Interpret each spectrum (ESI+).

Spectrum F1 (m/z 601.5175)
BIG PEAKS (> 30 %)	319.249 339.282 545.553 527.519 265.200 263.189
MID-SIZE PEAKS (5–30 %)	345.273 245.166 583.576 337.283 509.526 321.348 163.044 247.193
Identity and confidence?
Best ion formula, uncertain: C39H69O4+. A better scan would help confirm this. Some main peaks are unassigned, so the spectrum may be mixed. Elutes at 70.7 min.

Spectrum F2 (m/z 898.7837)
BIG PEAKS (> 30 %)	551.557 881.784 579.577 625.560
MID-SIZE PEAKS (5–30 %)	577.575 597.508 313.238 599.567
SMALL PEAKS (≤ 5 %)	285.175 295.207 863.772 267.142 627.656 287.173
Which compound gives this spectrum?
Best ion formula, uncertain: C57H104NO6+. A better scan would help confirm this. Elutes at 70.7 min.
Assigned peaks: 313.238: C18H33O4+; 551.557: C40H71+; 597.508: C36H69O6+; 881.784: C57H103NO5+•

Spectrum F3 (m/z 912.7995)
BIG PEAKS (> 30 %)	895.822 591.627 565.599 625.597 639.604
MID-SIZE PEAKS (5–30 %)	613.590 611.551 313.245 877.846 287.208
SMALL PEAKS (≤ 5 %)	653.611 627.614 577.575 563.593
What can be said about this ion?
Best ion formula, uncertain: C58H106NO6+. A better scan would help confirm this. Elutes at 70.8 min.

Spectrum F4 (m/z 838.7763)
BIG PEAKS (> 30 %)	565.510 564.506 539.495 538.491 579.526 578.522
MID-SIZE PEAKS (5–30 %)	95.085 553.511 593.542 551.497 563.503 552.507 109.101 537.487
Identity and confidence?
Best ion formula, uncertain: C52H102NO6+. What was isolated is the M+2 isotope of that ion. Elutes at 70.8 min.

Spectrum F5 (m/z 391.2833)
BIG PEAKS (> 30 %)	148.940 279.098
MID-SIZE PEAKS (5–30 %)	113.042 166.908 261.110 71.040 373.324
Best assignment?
Best ion formula, uncertain: C24H39O4+. A better scan would help confirm this. Some main peaks are unassigned, so the spectrum may be mixed. Elutes at 70.8 min.

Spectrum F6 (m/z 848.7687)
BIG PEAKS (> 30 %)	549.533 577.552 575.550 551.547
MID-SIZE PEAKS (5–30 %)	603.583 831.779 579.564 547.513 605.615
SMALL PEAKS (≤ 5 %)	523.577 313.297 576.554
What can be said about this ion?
Composition C53H102NO6+; not identified further. A better scan would help confirm this. Elutes at 70.8 min.

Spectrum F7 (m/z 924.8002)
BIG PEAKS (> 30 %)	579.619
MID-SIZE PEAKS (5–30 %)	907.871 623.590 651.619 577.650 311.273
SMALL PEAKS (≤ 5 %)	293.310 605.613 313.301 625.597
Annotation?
Best ion formula, uncertain: C59H106NO6+. A better scan would help confirm this. Elutes at 70.8 min.

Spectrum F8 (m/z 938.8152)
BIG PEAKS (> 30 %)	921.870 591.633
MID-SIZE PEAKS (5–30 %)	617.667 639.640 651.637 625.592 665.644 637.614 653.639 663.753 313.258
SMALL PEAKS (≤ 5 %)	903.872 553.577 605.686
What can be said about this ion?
Best ion formula, uncertain: C60H108NO6+. Elutes at 70.9 min.

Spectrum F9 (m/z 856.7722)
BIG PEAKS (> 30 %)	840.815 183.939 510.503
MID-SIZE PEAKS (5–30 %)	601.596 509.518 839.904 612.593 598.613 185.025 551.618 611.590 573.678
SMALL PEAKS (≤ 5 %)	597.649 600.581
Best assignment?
Best ion formula, uncertain: C55H102NO5+. A better scan would help confirm this. Some main peaks are unassigned, so the spectrum may be mixed. Elutes at 70.9 min.

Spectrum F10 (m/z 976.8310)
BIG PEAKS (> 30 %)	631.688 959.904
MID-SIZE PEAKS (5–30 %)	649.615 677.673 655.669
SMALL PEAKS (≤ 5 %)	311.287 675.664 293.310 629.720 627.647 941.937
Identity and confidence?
Best ion formula, uncertain: C63H110NO6+. A better scan would help confirm this. Elutes at 70.9 min.

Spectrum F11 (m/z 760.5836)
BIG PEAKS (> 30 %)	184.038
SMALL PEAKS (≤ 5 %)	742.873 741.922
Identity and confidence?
Best ion formula, uncertain: C42H83NO8P+. A better scan would help confirm this. Elutes at 70.9 min.
Assigned peaks: 184.038: C4H11NO5P+

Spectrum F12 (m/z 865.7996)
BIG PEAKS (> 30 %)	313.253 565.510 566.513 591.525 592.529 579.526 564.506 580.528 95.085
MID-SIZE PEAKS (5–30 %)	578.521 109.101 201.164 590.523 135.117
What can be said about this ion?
Best ion formula, uncertain: C53H105N2O6+. This ion alone may not settle the call. Elutes at 70.9 min.
Assigned peaks: 95.085: C7H11+; 109.101: C8H13+; 135.117: C10H15+; 201.164: C15H21+; 313.253: C22H33O+; 566.513: C35H68NO4+; 580.528: C36H70NO4+; 592.529: C37H70NO4+

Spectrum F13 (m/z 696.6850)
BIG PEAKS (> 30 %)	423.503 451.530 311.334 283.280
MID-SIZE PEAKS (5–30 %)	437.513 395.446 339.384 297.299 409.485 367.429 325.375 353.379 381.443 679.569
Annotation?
Best ion formula, uncertain: C44H90NO4+. Elutes at 71.0 min.

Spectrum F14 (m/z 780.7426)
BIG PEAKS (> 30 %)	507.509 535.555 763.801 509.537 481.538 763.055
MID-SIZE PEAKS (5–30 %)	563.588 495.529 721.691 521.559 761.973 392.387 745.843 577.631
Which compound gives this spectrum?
Best ion formula, uncertain: C49H98NO5+. Elutes at 71.0 min.

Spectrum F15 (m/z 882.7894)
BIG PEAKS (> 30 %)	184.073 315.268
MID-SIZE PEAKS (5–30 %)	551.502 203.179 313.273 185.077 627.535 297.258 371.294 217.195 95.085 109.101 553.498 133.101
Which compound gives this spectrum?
Low-mass fragments fit 133.101 C10H13+, 109.101 C8H13+, 95.085 C7H11+. Formula: undetermined. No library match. Elutes at 71.0 min.

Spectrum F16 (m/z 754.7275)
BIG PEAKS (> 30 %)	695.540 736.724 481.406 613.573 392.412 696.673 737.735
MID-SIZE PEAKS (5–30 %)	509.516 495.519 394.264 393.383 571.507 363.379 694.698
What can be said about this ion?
Best ion formula, uncertain: C47H96NO5+. Elutes at 71.0 min.

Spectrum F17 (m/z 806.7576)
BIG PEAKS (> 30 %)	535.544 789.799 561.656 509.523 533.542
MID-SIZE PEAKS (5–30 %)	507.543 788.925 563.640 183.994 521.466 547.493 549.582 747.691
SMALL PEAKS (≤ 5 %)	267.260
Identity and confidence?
Best ion formula, uncertain: C51H100NO5+. Elutes at 71.1 min.

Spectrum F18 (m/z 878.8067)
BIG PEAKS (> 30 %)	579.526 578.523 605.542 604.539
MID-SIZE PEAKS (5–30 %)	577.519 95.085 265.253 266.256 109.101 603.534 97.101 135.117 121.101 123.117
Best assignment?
Low-mass fragments fit 135.117 C10H15+, 123.117 C9H15+, 121.101 C9H13+, 109.101 C8H13+, 97.101 C7H13+, 95.085 C7H11+. Formula: undetermined. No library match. Elutes at 71.1 min.

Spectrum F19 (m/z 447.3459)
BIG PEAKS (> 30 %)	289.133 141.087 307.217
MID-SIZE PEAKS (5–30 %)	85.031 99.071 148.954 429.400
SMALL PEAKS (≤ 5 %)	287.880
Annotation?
Best ion formula, uncertain: C28H47O4+. A better scan would help confirm this. Some main peaks are unassigned, so the spectrum may be mixed. Elutes at 71.1 min.

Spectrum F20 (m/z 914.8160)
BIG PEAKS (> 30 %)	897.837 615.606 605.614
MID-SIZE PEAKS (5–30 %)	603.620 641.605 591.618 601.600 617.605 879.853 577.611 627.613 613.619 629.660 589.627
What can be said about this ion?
Best ion formula, uncertain: C58H108NO6+. Elutes at 71.1 min.

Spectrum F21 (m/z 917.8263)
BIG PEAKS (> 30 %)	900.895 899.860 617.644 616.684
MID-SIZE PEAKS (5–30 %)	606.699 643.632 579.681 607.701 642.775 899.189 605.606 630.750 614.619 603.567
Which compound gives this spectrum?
Best ion formula, uncertain: C57H109N2O6+. A better scan would help confirm this. Elutes at 71.2 min.

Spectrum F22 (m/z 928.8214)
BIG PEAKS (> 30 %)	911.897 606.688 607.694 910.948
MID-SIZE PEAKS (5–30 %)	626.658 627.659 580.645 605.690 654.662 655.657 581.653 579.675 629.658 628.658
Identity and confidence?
Composition C59H108NO6+; not identified further. What was isolated is the M+2 isotope of that ion. Elutes at 71.2 min.

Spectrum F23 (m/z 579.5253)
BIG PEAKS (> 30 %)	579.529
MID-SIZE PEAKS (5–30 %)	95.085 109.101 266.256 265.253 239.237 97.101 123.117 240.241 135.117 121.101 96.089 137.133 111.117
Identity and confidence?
Low-mass fragments fit 137.133 C10H17+, 135.117 C10H15+, 123.117 C9H15+, 121.101 C9H13+, 111.117 C8H15+, 109.101 C8H13+, 97.101 C7H13+, 95.085 C7H11+. Formula: undetermined. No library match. Elutes at 71.2 min.

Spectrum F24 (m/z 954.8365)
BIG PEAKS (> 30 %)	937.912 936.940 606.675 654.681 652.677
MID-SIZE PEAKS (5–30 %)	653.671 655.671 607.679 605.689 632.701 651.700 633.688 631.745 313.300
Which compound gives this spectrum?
Best ion formula, uncertain: C61H110NO6+. What was isolated is the M+2 isotope of that ion. Elutes at 71.3 min.

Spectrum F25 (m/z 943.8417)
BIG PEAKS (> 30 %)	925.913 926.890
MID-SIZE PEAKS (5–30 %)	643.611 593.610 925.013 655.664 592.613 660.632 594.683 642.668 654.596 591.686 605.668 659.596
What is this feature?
Composition C59H111N2O6+; not identified further. This ion alone may not settle the call. Elutes at 71.3 min.

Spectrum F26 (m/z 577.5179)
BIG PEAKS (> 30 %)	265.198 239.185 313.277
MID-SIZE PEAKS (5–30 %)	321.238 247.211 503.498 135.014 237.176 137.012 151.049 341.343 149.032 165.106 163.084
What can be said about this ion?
Composition C37H69O4+; not identified further. A better scan would help confirm this. Elutes at 71.3 min.

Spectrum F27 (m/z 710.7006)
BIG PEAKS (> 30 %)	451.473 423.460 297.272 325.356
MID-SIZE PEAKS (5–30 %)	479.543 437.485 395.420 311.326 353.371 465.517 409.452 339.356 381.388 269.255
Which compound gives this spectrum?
Best ion formula, uncertain: C45H92NO4+. Some main peaks are unassigned, so the spectrum may be mixed. Elutes at 71.4 min.

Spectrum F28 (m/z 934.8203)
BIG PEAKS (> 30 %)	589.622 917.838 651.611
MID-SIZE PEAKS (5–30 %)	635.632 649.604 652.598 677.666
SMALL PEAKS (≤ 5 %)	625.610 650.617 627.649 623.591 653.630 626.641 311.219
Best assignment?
Best ion formula, uncertain: C61H108NO5+. A better scan would help confirm this. Elutes at 71.4 min.

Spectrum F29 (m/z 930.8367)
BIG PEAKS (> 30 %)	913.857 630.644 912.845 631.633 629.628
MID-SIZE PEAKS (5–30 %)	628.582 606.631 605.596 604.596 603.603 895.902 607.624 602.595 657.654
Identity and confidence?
Composition C59H110NO6+; not identified further. What was isolated is the M+2 isotope of that ion. Elutes at 71.4 min.

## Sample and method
Source: Homo sapiens
MS platform: LTQ Orbitrap Velos
Study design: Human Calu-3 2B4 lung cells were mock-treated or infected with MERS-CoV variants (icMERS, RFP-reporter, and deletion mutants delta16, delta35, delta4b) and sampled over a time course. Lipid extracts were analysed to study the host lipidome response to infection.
Material: Calu-3 2B4 cells
Method: lipidomics, positive mode
Time: 7 hours
Treatment: MERS-CoV delta35 mutant infection
Data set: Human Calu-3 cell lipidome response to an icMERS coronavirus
